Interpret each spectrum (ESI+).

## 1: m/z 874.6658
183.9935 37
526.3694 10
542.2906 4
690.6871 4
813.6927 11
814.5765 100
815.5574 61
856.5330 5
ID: Ion formula probably C52H93NO7P+. This scan alone may not settle the call. Much of the strong signal is not assigned to this ion. RT 22.9 min.

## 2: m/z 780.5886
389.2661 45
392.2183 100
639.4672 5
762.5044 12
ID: Ion formula probably C45H83NO7P+. RT 22.6 min.
Fragment ions: 392.2183 C18H35NO6P+

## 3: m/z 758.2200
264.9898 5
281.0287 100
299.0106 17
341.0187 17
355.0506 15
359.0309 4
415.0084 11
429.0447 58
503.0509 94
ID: Likely siloxane background ion. This scan alone may not settle the call. RT 22.7 min.

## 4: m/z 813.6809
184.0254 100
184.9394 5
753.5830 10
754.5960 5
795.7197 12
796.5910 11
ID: Ion formula probably C47H94N2O6P+. This scan alone may not settle the call. RT 22.7 min.

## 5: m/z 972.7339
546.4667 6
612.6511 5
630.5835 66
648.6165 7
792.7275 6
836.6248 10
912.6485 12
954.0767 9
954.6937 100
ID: Ion formula probably C54H102NO13+. This scan alone may not settle the call. RT 23.0 min.

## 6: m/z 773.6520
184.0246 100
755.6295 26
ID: Composition C44H90N2O6P+; not identified further. This scan alone may not settle the call. RT 22.9 min.

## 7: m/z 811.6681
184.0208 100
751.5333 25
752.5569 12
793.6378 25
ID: Ion formula probably C47H92N2O6P+. This scan alone may not settle the call. Much of the strong signal is not assigned to this ion. RT 22.5 min.

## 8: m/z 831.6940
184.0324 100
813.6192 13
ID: Ion formula probably C47H96N2O7P+. This scan alone may not settle the call. RT 22.5 min.

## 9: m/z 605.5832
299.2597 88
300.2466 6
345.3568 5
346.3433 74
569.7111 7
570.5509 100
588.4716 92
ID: Likely inorganic or metal-containing ion. This scan alone may not settle the call. RT 22.6 min.

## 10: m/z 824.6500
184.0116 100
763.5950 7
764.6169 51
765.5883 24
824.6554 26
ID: Ion formula probably C48H91NO7P+. This scan alone may not settle the call. RT 22.9 min.

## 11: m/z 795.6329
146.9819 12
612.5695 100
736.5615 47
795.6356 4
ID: Likely formula C44H89N2O6P ([M+Na]+, ion C44H89N2NaO6P+). Likely class: Sphingolipids. RT 22.7 min.
Fragment ions: 146.9819 C2H5NaO4P+; 736.5615 C41H80NNaO6P+ loss of C3H9N; 795.6356 C44H89N2NaO6P+ (precursor)

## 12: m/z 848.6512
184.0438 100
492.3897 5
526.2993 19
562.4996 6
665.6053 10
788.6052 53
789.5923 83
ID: Ion formula probably C50H91NO7P+. This scan alone may not settle the call. RT 22.7 min.
Fragment ions: 562.4996 C39H64NO+; 788.6052 C48H85O6P+•

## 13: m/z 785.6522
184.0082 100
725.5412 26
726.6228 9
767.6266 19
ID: Probably SM 40:2;O2, C45H89N2O6P, as [M+H]+. This scan alone may not settle the call. RT 22.5 min.

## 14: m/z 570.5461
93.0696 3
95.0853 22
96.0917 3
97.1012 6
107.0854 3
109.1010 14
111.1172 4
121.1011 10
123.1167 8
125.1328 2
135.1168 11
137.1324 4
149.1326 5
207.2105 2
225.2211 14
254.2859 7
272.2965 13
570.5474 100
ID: By mass alone: 149.1326 C11H17+, 137.1324 C10H17+, 135.1168 C10H15+, 125.1328 C9H17+, 123.1167 C9H15+, 121.1011 C9H13+, 111.1172 C8H15+, 109.1010 C8H13+, 107.0854 C8H11+, 97.1012 C7H13+, 95.0853 C7H11+, 93.0696 C7H9+. Formula candidates: C35H72NO4+ 0.36. RT 22.6 min.

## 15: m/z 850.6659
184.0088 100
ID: Composition C50H93NO7P+; not identified further. This scan alone may not settle the call. RT 22.8 min.

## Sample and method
Sample origin: Homo sapiens
MS platform: LTQ Velos ETD
Preparation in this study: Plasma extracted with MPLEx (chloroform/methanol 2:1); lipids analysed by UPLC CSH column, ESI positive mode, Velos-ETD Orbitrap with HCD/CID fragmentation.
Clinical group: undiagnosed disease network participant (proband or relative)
Material: blood plasma
Method: LC-MS/MS lipidomics, positive mode
Dataset: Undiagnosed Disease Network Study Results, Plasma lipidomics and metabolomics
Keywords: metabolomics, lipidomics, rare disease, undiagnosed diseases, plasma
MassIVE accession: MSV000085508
